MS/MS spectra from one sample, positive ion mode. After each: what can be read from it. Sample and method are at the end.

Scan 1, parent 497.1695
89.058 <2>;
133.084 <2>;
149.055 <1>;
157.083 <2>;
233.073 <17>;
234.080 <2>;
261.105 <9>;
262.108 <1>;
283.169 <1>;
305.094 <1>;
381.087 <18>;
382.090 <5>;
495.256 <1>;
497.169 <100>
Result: Formula: undetermined. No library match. Elutes at 5.7 min.

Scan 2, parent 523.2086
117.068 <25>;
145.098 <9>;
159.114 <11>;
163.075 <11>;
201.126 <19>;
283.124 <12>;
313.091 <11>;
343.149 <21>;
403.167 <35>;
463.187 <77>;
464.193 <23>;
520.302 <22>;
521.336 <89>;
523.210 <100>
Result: Losses from the precursor: C2H4O2 to 463.187. Formula: undetermined. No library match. Elutes at 5.0 min.

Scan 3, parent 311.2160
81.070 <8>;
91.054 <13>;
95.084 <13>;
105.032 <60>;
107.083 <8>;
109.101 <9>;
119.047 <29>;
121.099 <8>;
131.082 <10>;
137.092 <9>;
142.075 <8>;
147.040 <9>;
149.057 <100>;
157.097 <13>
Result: Low-mass fragments fit 109.101 C8H13+, 91.054 C7H7+, 81.070 C6H9+. Formula: undetermined. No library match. Elutes at 5.5 min.

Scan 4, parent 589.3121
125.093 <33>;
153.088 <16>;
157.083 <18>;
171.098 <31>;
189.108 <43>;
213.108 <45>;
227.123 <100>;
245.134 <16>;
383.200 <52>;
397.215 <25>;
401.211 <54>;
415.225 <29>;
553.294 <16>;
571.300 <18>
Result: Losses from the precursor: H2O to 571.300. Formula: undetermined. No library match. Elutes at 5.6 min.

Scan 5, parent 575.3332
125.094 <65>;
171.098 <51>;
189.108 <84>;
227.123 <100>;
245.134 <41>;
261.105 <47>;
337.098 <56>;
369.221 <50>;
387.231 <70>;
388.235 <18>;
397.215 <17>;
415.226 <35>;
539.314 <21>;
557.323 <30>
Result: Losses from the precursor: H2O to 557.323, 2 H2O to 539.314. Formula: undetermined. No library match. Elutes at 5.7 min.

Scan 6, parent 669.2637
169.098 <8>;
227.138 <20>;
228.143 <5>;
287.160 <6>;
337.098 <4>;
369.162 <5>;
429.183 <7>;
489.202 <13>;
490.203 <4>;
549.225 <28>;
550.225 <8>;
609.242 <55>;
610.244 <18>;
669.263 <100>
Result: Losses from the precursor: C2H4O2 to 609.242, C6H12O6 to 489.202. Formula: undetermined. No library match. Elutes at 5.3 min.

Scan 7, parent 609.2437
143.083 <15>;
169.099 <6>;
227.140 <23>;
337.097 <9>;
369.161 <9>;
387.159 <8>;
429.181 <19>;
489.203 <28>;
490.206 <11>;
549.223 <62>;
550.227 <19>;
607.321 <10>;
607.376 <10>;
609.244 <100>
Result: Losses from the precursor: C2H4O2 to 549.223, C6H12O6 to 429.181. Formula: undetermined. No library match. Elutes at 5.3 min.

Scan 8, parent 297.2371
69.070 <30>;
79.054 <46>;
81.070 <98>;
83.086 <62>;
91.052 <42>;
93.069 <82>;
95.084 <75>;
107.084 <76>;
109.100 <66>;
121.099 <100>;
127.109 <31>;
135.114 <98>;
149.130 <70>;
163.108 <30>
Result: Low-mass fragments fit 93.069 C7H9+, 81.070 C6H9+, 79.054 C6H7+, 69.070 C5H9+. Formula: undetermined. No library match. Elutes at 5.5 min.

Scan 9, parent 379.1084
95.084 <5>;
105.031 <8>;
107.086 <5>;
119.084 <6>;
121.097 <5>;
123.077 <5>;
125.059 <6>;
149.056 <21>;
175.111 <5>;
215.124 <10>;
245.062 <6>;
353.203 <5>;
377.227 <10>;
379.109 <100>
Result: Low-mass fragments fit 121.097 C4H13N2O2+, 119.084 C9H11+, 107.086 C8H11+. Formula: undetermined. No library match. Elutes at 5.6 min.

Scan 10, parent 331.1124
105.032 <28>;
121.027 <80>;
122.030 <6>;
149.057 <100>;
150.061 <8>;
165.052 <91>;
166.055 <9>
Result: Best ion formula, uncertain: C16H20NaO6+. A better scan would help confirm this. Confidence 0.72. Elutes at 5.2 min.
Peak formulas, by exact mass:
  165.052 C7H10NaO3+
  149.057 C7H10NaO2+
  105.032 C7H5O+
Candidates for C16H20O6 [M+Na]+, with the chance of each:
  0.06 2-[2-(2-prop-2-enoyloxyethoxy)ethoxy]ethyl benzoate, C=CC(=O)OCCOCCOCCOC(=O)c1ccccc1
  0.05 CCOC(=O)CC1(C2(c3ccccc3)OCCO2)OCCO1
  0.89 something else

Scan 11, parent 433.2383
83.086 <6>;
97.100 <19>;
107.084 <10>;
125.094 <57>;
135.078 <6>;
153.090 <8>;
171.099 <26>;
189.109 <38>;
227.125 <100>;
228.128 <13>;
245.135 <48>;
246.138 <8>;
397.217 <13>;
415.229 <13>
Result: Losses from the precursor: H2O to 415.229, 2 H2O to 397.217. Low-mass fragments fit 107.084 C8H11+, 97.100 C7H13+, 83.086 C6H11+. Formula: undetermined. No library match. Elutes at 4.9 min.

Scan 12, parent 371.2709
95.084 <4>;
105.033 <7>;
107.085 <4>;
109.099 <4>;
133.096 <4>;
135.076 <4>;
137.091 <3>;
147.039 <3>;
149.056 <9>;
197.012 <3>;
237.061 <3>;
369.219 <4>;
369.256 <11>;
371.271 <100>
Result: Low-mass fragments fit 133.096 C5H13N2O2+, 107.085 C8H11+, 95.084 C7H11+. Formula: undetermined. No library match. Elutes at 5.6 min.

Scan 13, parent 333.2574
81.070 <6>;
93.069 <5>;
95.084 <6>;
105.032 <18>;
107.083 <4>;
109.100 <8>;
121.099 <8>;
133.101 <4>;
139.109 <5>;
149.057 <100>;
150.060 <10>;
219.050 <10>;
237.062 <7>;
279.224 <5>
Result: Low-mass fragments fit 109.100 C8H13+, 95.084 C7H11+, 93.069 C7H9+, 81.070 C6H9+. Formula: undetermined. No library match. Elutes at 5.4 min.

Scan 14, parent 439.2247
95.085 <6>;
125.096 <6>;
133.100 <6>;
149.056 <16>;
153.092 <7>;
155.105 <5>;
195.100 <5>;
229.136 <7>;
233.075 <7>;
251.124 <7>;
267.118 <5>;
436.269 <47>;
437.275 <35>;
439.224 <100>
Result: Low-mass fragments fit 133.100 C10H13+, 95.085 C7H11+. Formula: undetermined. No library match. Elutes at 5.2 min.

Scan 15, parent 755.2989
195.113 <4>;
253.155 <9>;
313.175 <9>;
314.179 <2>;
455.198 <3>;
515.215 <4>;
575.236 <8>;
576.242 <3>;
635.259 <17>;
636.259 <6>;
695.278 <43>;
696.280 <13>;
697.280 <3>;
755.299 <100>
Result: Losses from the precursor: C2H4O2 to 695.278, C6H12O6 to 575.236. Formula: undetermined. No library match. Elutes at 5.5 min.

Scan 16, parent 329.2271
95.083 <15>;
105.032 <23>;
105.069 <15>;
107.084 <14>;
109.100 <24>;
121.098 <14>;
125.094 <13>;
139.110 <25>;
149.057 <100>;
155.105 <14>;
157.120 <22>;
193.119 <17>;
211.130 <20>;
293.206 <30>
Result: Losses from the precursor: 2 H2O to 293.206. Low-mass fragments fit 107.084 C8H11+, 105.069 C8H9+. Formula: undetermined. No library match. Elutes at 5.0 min.

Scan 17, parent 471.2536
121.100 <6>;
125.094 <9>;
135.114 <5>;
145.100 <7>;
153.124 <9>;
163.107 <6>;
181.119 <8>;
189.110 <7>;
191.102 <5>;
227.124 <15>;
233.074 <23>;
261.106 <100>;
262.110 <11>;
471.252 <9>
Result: Low-mass fragments fit 163.107 C6H15N2O3+, 145.100 C11H13+, 121.100 C9H13+. Formula: undetermined. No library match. Elutes at 5.0 min.

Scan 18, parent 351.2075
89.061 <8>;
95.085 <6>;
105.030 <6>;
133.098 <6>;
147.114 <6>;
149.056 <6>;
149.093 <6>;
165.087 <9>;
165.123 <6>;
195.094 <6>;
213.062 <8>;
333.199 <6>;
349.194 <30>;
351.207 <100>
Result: Low-mass fragments fit 165.123 C6H17N2O3+, 95.085 C7H11+. Formula: undetermined. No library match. Elutes at 5.5 min.

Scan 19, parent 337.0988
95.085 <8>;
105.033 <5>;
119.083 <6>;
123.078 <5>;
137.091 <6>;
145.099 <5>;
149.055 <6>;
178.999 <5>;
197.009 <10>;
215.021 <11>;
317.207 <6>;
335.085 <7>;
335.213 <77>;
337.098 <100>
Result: Low-mass fragments fit 95.085 C7H11+. Formula: undetermined. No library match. Elutes at 5.5 min.

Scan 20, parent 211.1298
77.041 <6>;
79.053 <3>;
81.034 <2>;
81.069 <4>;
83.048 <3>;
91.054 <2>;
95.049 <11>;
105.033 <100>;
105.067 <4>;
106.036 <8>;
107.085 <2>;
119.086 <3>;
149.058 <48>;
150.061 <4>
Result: Tentative formulas, best first: C10H20NaO3+, score 0.08. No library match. Elutes at 4.9 min.

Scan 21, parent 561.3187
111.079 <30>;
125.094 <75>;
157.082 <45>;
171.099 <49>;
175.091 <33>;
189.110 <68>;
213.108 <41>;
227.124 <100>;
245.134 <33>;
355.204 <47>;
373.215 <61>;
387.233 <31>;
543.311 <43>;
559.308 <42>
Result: Formula: undetermined. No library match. Elutes at 5.5 min.

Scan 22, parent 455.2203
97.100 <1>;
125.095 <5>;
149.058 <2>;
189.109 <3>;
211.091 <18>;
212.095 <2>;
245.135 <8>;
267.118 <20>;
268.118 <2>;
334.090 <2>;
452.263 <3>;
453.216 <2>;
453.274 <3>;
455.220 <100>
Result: Low-mass fragments fit 97.100 C7H13+. Formula: undetermined. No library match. Elutes at 4.8 min.

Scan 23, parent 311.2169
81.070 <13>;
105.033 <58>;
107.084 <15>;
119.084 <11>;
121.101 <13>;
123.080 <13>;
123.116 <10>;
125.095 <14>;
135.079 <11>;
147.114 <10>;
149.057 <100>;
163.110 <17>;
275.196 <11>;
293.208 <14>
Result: Losses from the precursor: 2 H2O to 275.196. Low-mass fragments fit 81.070 C6H9+. Formula: undetermined. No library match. Elutes at 4.9 min.

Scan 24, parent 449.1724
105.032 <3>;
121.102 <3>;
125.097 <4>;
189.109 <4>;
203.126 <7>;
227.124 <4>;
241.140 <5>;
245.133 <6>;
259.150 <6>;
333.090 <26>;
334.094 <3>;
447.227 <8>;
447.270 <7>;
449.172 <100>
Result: Formula: undetermined. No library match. Elutes at 5.1 min.

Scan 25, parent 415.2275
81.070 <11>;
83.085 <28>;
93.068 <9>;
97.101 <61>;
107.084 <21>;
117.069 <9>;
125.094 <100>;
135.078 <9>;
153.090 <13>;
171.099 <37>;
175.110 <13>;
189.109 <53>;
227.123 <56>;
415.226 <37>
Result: Low-mass fragments fit 117.069 C9H9+, 107.084 C8H11+, 97.101 C7H13+, 83.085 C6H11+, 81.070 C6H9+. Formula: undetermined. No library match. Elutes at 4.9 min.

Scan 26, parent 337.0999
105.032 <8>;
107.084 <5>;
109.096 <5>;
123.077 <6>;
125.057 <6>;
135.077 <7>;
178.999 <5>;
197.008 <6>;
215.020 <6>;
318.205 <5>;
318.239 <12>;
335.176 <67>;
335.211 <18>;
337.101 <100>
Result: Low-mass fragments fit 107.084 C8H11+. Formula: undetermined. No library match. Elutes at 5.0 min.

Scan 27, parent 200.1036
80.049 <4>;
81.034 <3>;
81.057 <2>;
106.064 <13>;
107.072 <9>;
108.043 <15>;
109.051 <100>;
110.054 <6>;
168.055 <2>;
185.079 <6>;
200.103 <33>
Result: Low-mass fragments fit 106.064 C7H8N+. Tentative formulas, best first: C6H19NO4P+, score 0.23. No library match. Elutes at 5.1 min.

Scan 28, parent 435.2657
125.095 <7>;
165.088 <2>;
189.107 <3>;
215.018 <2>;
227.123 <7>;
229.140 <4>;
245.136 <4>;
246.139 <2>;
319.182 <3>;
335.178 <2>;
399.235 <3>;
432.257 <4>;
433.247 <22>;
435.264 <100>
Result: Formula: undetermined. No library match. Elutes at 5.2 min.

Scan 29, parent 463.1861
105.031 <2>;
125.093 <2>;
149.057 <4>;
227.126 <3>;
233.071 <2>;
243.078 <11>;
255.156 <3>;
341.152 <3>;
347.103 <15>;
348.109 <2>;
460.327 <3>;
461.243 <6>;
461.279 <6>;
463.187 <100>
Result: Formula: undetermined. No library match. Elutes at 5.4 min.

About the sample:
Source: Homo sapiens
Acquired on: maXis
Preparation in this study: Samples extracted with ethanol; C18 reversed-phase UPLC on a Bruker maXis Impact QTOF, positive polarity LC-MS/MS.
Method: C18 RP-UPLC maXis Impact positive mode
Clinical group: healthy late preterm infant
Material: oral cavity swab
